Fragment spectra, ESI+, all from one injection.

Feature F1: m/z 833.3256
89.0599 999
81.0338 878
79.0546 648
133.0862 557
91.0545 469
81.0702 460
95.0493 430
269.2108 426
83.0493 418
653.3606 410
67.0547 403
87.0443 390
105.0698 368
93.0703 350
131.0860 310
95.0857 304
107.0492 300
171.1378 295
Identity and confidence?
Low-mass fragments fit 131.0860 C10H11+, 105.0698 C8H9+, 95.0857 C7H11+, 93.0703 C7H9+, 91.0545 C7H7+, 89.0599 C4H9O2+, 87.0443 C4H7O2+, 81.0702 C6H9+, 79.0546 C6H7+, 67.0547 C5H7+. Commonly read as 91.0545 (benzyl or tropylium), 89.0599 (polyethylene glycol unit), though other structures fit. It comes off at 5.9 min.

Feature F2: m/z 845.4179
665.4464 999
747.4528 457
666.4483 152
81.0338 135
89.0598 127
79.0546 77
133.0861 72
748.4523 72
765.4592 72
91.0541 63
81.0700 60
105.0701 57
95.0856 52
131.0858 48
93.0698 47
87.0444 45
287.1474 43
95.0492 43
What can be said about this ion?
Low-mass fragments fit 105.0701 C8H9+, 95.0856 C7H11+, 91.0541 C7H7+, 89.0598 C4H9O2+, 81.0700 C6H9+, 79.0546 C6H7+. It comes off at 5.9 min.

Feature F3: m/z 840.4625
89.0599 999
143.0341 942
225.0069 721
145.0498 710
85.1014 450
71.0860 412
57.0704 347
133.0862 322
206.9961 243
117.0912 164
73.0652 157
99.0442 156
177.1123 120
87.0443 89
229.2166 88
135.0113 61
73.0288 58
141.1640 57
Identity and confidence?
Best ion formula, uncertain: C36H74NO18S+. Estimated probability 0.68. It comes off at 5.9 min.
Peaks: 57.0704 = C4H9+; 71.0860 = C5H11+; 73.0288 = C3H5O2+; 73.0652 = C4H9O+; 85.1014 = C6H13+; 87.0443 = C4H7O2+; 89.0599 = C4H9O2+; 99.0442 = C5H7O2+; 117.0912 = C6H13O2+; 135.0113 = C4H7O3S+; 141.1640 = C10H21+; 143.0341 = C6H7O4+; 145.0498 = C6H9O4+; 206.9961 = C6H7O6S+; 225.0069 = C6H9O7S+; 229.2166 = C14H29O2+

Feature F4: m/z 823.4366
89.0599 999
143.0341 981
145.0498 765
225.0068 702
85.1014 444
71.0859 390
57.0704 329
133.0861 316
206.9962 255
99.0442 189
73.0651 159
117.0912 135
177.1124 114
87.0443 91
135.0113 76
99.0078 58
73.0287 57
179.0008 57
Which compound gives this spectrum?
Low-mass fragments fit 99.0078 C4H3O3+, 89.0599 C4H9O2+, 87.0443 C4H7O2+, 85.1014 C6H13+, 73.0287 C3H5O2+, 71.0859 C5H11+, 57.0704 C4H9+. Commonly read as 89.0599 (polyethylene glycol unit), though other structures fit. It comes off at 5.9 min.

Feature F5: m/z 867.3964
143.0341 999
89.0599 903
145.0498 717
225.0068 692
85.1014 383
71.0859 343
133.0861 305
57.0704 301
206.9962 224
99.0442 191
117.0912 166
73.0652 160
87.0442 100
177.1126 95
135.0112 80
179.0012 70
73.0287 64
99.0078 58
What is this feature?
Low-mass fragments fit 99.0078 C4H3O3+, 89.0599 C4H9O2+, 87.0442 C4H7O2+, 85.1014 C6H13+, 73.0287 C3H5O2+, 71.0859 C5H11+, 57.0704 C4H9+. Commonly read as 89.0599 (polyethylene glycol unit), though other structures fit. It comes off at 5.9 min.

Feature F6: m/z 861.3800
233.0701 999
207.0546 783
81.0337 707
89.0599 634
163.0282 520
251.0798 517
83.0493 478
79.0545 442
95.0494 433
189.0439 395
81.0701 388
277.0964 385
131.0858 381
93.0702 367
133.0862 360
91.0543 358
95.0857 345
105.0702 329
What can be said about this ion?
Low-mass fragments fit 131.0858 C10H11+, 105.0702 C8H9+, 95.0857 C7H11+, 93.0702 C7H9+, 91.0543 C7H7+, 89.0599 C4H9O2+, 81.0701 C6H9+, 79.0545 C6H7+. Commonly read as 91.0543 (benzyl or tropylium), 89.0599 (polyethylene glycol unit), though other structures fit. It comes off at 5.9 min.

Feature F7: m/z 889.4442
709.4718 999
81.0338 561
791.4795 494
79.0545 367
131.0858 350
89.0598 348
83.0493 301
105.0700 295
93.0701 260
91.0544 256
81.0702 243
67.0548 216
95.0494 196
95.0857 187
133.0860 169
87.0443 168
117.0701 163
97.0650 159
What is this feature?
Low-mass fragments fit 131.0858 C10H11+, 117.0701 C9H9+, 105.0700 C8H9+, 95.0857 C7H11+, 93.0701 C7H9+, 91.0544 C7H7+, 89.0598 C4H9O2+, 87.0443 C4H7O2+, 81.0702 C6H9+, 79.0545 C6H7+, 67.0548 C5H7+. Commonly read as 91.0544 (benzyl or tropylium), 89.0598 (polyethylene glycol unit), though other structures fit. It comes off at 6.0 min.

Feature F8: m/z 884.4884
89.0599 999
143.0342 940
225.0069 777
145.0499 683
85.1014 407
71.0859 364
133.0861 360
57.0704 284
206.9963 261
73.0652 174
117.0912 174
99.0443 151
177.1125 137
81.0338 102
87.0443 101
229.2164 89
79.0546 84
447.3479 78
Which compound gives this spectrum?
Low-mass fragments fit 89.0599 C4H9O2+, 87.0443 C4H7O2+, 85.1014 C6H13+, 79.0546 C6H7+, 71.0859 C5H11+, 57.0704 C4H9+. Commonly read as 89.0599 (polyethylene glycol unit), though other structures fit. It comes off at 6.0 min.

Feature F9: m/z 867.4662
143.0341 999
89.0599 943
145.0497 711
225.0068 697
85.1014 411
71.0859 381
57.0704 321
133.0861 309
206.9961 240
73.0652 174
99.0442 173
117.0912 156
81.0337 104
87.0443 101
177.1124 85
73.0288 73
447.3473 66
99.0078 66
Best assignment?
Low-mass fragments fit 99.0078 C4H3O3+, 89.0599 C4H9O2+, 87.0443 C4H7O2+, 85.1014 C6H13+, 73.0288 C3H5O2+, 71.0859 C5H11+, 57.0704 C4H9+. Commonly read as 89.0599 (polyethylene glycol unit), though other structures fit. It comes off at 6.0 min.

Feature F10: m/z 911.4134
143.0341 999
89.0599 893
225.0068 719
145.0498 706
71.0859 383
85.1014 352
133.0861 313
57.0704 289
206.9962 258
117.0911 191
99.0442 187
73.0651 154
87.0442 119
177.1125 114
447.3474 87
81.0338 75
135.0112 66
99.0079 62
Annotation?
Low-mass fragments fit 99.0079 C4H3O3+, 89.0599 C4H9O2+, 87.0442 C4H7O2+, 85.1014 C6H13+, 71.0859 C5H11+, 57.0704 C4H9+. Commonly read as 89.0599 (polyethylene glycol unit), though other structures fit. It comes off at 6.0 min.

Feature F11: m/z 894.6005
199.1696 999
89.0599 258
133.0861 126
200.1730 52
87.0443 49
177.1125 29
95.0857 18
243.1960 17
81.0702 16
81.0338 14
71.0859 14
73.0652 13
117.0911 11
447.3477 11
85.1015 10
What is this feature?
Tentatively CCCCCCCCCC(=O)OCCOCCOCCOCCOCCOCCOCCOCCOCCOCCOCCOCCOCCOCCOCCOCCO (C42H84O18, [M+NH4]+). Estimated probability 0.55. It comes off at 6.0 min.
Peaks: 87.0443 = C4H7O2+; 89.0599 = C4H9O2+; 199.1696 = C12H23O2+
Chance of each structure for C42H84O18 [M+NH4]+: CCCCCCCCCC(=O)OCCOCCOCCOCCOCCOCCOCCOCCOCCOCCOCCOCCOCCOCCOCCOCCO (55%); none of these (45%)

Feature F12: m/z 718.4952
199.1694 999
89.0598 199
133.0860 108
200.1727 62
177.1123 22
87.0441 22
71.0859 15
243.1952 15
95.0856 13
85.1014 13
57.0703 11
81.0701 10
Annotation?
Tentatively CCCCCCCCCC(=O)OCCOCCOCCOCCOCCOCCOCCOCCOCCOCCOCCOCCO (C34H68O14, [M+NH4]+). Class: Fatty Acyls. Estimated probability 0.62. It comes off at 6.0 min.
Peaks: 89.0598 = C4H9O2+; 199.1694 = C12H23O2+
Chance of each structure for C34H68O14 [M+NH4]+: CCCCCCCCCC(=O)OCCOCCOCCOCCOCCOCCOCCOCCOCCOCCOCCOCCO (62%); none of these (38%)

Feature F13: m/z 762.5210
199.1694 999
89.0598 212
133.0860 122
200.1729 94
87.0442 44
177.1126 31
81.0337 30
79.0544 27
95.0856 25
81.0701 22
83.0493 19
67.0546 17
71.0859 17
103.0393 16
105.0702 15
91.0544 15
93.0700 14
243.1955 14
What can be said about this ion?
Likely CCCCCCCCCC(=O)OCCOCCOCCOCCOCCOCCOCCOCCOCCOCCOCCOCCOCCO (C36H72O15, [M+NH4]+). Estimated probability 0.71. It comes off at 6.0 min.
Peaks: 87.0442 = C4H7O2+; 89.0598 = C4H9O2+ (*CCOCCO); 199.1694 = C12H23O2+ (*CCOC(=O)CCCCCCCCC)
Chance of each structure for C36H72O15 [M+NH4]+: CCCCCCCCCC(=O)OCCOCCOCCOCCOCCOCCOCCOCCOCCOCCOCCOCCOCCO (71%); none of these (29%)

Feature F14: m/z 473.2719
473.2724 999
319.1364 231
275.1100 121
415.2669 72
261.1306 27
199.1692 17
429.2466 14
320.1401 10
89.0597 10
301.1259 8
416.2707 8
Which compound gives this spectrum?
Tentatively CCCCCCCCCC(=O)OCCOCCOCCOCCOCCOCC(=O)O (C22H42O9, [M+Na]+). Class: Carboxylic acids and derivatives. Estimated probability 0.69. It comes off at 6.0 min.
Peaks: 89.0597 = C4H9O2+; 199.1692 = C12H23O2+; 261.1306 = C10H22NaO6+; 275.1100 = C10H20NaO7+; 319.1364 = C12H24NaO8+; 473.2724 = C22H42NaO9+ precursor
Chance of each structure for C22H42O9 [M+Na]+: CCCCCCCCCC(=O)OCCOCCOCCOCCOCCOCC(=O)O (69%); none of these (31%)

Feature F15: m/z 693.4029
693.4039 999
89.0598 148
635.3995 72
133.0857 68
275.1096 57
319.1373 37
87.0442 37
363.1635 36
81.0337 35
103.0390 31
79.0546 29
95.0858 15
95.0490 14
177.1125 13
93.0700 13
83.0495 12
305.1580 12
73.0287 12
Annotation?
Tentatively CCCCCCCCCC(=O)OCCOCCOCCOCCOCCOCCOCCOCCOCCOCCOCC(=O)O (C32H62O14, [M+Na]+). Estimated probability 0.54. It comes off at 6.0 min.
Peaks: 73.0287 = C3H5O2+; 79.0546 = C6H7+; 81.0337 = C5H5O+; 83.0495 = C5H7O+; 87.0442 = C4H7O2+; 89.0598 = C4H9O2+; 93.0700 = C7H9+; 95.0490 = C6H7O+; 95.0858 = C7H11+; 103.0390 = C4H7O3+; 275.1096 = C10H20NaO7+; 693.4039 = C32H62NaO14+ precursor
Chance of each structure for C32H62O14 [M+Na]+: CCCCCCCCCC(=O)OCCOCCOCCOCCOCCOCCOCCOCCOCCOCCOCC(=O)O (54%); none of these (46%)

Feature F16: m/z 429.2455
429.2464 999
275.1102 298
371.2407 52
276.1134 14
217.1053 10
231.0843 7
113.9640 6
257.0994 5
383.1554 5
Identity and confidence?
Likely CCCCCCCCCC(=O)OCCOCCOCCOCCOCC(=O)O (C20H38O8, [M+Na]+). Estimated probability 0.71. It comes off at 6.1 min.
Peaks: 275.1102 = C10H20NaO7+; 371.2407 = C18H36NaO6+ loss of C2H2O2; 429.2464 = C20H38NaO8+ precursor
Chance of each structure for C20H38O8 [M+Na]+: CCCCCCCCCC(=O)OCCOCCOCCOCCOCC(=O)O (71%); none of these (29%)

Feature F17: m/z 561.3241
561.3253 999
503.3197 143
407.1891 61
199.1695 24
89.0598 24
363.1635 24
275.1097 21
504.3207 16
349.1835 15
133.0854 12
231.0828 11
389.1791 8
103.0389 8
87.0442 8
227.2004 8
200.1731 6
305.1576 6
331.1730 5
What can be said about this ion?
Likely CCCCCCCCCC(=O)OCCOCCOCCOCCOCCOCCOCCOCC(=O)O (C26H50O11, [M+Na]+). Estimated probability 0.74. It comes off at 6.1 min.
Peaks: 87.0442 = C4H7O2+; 89.0598 = C4H9O2+; 103.0389 = C4H7O3+ (*CCOCC(=O)O); 199.1695 = C12H23O2+ (*CCOC(=O)CCCCCCCCC); 227.2004 = C14H27O2+; 231.0828 = C8H16NaO6+; 275.1097 = C10H20NaO7+; 305.1576 = C12H26NaO7+; 349.1835 = C14H30NaO8+; 389.1791 = C16H30NaO9+; 561.3253 = C26H50NaO11+ precursor
Chance of each structure for C26H50O11 [M+Na]+: CCCCCCCCCC(=O)OCCOCCOCCOCCOCCOCCOCCOCC(=O)O (74%); none of these (26%)

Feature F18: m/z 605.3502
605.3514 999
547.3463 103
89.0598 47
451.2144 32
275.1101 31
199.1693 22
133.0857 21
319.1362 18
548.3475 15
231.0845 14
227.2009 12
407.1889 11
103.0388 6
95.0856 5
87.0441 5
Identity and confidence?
Likely CCCCCCCCCC(=O)OCCOCCOCCOCCOCCOCCOCCOCCOCC(=O)O (C28H54O12, [M+Na]+). Estimated probability 0.74. It comes off at 6.1 min.
Peaks: 87.0441 = C4H7O2+; 89.0598 = C4H9O2+; 95.0856 = C7H11+; 103.0388 = C4H7O3+ (*CCOCC(=O)O); 199.1693 = C12H23O2+ (*CCOC(=O)CCCCCCCCC); 227.2009 = C14H27O2+; 231.0845 = C8H16NaO6+; 275.1101 = C10H20NaO7+; 319.1362 = C12H24NaO8+; 407.1889 = C16H32NaO10+; 451.2144 = C18H36NaO11+; 605.3514 = C28H54NaO12+ precursor
Chance of each structure for C28H54O12 [M+Na]+: CCCCCCCCCC(=O)OCCOCCOCCOCCOCCOCCOCCOCCOCC(=O)O (74%); none of these (26%)

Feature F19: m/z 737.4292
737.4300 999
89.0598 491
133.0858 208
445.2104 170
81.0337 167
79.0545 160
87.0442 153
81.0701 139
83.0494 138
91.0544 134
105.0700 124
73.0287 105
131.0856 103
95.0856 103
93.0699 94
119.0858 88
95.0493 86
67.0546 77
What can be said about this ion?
Tentatively CCCCCCCCCC(=O)OCCOCCOCCOCCOCCOCCOCCOCCOCCOCCOCCOCC(=O)O (C34H66O15, [M+Na]+). Estimated probability 0.57. It comes off at 6.1 min.
Peaks: 67.0546 = C5H7+; 73.0287 = C3H5O2+; 79.0545 = C6H7+; 81.0337 = C5H5O+; 81.0701 = C6H9+; 83.0494 = C5H7O+; 87.0442 = C4H7O2+; 89.0598 = C4H9O2+; 91.0544 = C7H7+; 93.0699 = C7H9+; 95.0493 = C6H7O+; 95.0856 = C7H11+; 105.0700 = C8H9+; 119.0858 = C9H11+; 131.0856 = C10H11+; 737.4300 = C34H66NaO15+ precursor
Chance of each structure for C34H66O15 [M+Na]+: CCCCCCCCCC(=O)OCCOCCOCCOCCOCCOCCOCCOCCOCCOCCOCCOCC(=O)O (57%); none of these (43%)

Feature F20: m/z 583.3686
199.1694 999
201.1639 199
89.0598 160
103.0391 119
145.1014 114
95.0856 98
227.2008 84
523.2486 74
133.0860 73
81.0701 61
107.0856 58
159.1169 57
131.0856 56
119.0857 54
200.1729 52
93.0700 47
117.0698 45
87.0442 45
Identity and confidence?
Tentatively CCCCCCCCCC(=O)OCCOCCOCCOCCOCCOCCOCCOCCOCC(=O)O or a related isomer (C28H54O12, [M+H]+). Estimated probability 0.51. It comes off at 6.1 min.
Peaks: 81.0701 = C6H9+; 87.0442 = C4H7O2+; 89.0598 = C4H9O2+; 93.0700 = C7H9+; 95.0856 = C7H11+; 103.0391 = C4H7O3+; 107.0856 = C8H11+; 117.0698 = C9H9+; 119.0857 = C9H11+; 131.0856 = C10H11+; 145.1014 = C11H13+; 159.1169 = C12H15+; 199.1694 = C12H23O2+; 201.1639 = C15H21+; 227.2008 = C14H27O2+
Chance of each structure for C28H54O12 [M+H]+: CCCCCCCCCC(=O)OCCOCCOCCOCCOCCOCCOCCOCCOCC(=O)O (34%); none of these (66%)

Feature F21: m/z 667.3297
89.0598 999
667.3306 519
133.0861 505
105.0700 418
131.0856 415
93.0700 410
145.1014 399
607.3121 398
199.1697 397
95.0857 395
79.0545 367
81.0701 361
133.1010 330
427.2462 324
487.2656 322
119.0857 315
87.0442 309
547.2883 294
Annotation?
Best ion formula, uncertain: C32H52NaO13+. This ion alone may not settle the call. Estimated probability 0.74. It comes off at 6.1 min.
Peaks: 79.0545 = C6H7+; 81.0701 = C6H9+; 87.0442 = C4H7O2+; 89.0598 = C4H9O2+; 93.0700 = C7H9+; 95.0857 = C7H11+; 105.0700 = C8H9+; 119.0857 = C9H11+; 131.0856 = C10H11+; 145.1014 = C11H13+; 199.1697 = C12H23O2+; 427.2462 = C24H36NaO5+; 487.2656 = C26H40NaO7+; 667.3306 = C32H52NaO13+ precursor

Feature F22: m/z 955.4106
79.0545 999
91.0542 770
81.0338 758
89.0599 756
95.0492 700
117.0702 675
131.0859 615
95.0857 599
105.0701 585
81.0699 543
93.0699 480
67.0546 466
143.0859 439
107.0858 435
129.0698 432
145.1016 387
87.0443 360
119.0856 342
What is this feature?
Low-mass fragments fit 145.1016 C11H13+, 143.0859 C11H11+, 131.0859 C10H11+, 129.0698 C10H9+, 119.0856 C9H11+, 117.0702 C9H9+, 107.0858 C8H11+, 105.0701 C8H9+, 95.0857 C7H11+, 93.0699 C7H9+, 91.0542 C7H7+, 89.0599 C4H9O2+, 87.0443 C4H7O2+, 81.0699 C6H9+, 79.0545 C6H7+, 67.0546 C5H7+. Commonly read as 91.0542 (benzyl or tropylium), 89.0599 (polyethylene glycol unit), though other structures fit. It comes off at 6.1 min.

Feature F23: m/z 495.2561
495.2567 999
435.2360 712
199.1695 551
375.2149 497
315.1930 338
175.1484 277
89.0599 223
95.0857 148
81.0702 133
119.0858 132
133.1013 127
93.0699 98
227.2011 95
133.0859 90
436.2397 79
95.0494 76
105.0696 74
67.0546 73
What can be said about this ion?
Likely formula C24H40O9 ([M+Na]+, ion C24H40NaO9+). Estimated probability 0.79. It comes off at 6.1 min.
Peaks: 67.0546 = C5H7+; 81.0702 = C6H9+; 89.0599 = C4H9O2+; 93.0699 = C7H9+; 95.0494 = C6H7O+; 95.0857 = C7H11+; 105.0696 = C8H9+; 119.0858 = C9H11+; 175.1484 = C13H19+; 199.1695 = C12H23O2+; 227.2011 = C14H27O2+; 315.1930 = C18H28NaO3+; 435.2360 = C22H36NaO7+ loss of C2H4O2; 495.2567 = C24H40NaO9+ precursor

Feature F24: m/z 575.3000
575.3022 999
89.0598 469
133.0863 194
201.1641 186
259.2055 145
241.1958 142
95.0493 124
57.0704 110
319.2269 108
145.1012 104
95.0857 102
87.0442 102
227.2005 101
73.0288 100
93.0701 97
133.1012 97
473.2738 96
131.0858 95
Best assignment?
Low-mass fragments fit 145.1012 C11H13+, 131.0858 C10H11+, 95.0857 C7H11+, 93.0701 C7H9+, 89.0598 C4H9O2+, 87.0442 C4H7O2+, 73.0288 C3H5O2+, 57.0704 C4H9+. Commonly read as 89.0598 (polyethylene glycol unit), though other structures fit. It comes off at 6.1 min.

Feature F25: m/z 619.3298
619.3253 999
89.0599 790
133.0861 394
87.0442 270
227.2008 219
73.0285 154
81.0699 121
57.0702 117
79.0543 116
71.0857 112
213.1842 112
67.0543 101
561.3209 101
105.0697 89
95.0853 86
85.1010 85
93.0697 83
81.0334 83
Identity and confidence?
Low-mass fragments fit 105.0697 C8H9+, 95.0853 C7H11+, 93.0697 C7H9+, 89.0599 C4H9O2+, 87.0442 C4H7O2+, 85.1010 C6H13+, 81.0699 C6H9+, 79.0543 C6H7+, 73.0285 C3H5O2+, 71.0857 C5H11+, 67.0543 C5H7+, 57.0702 C4H9+. Commonly read as 89.0599 (polyethylene glycol unit), though other structures fit. Ranked ion formulas (unconfirmed): C30H51O13+ (score 0.14, explains 96%). It comes off at 6.1 min.

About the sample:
Instrument: Q Exactive
Method: C18 RP-UHPLC Q Exactive positive
Run type: blank
Study: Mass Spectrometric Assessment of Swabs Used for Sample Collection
Tags: Swab, metabolomics, GNPS, feces
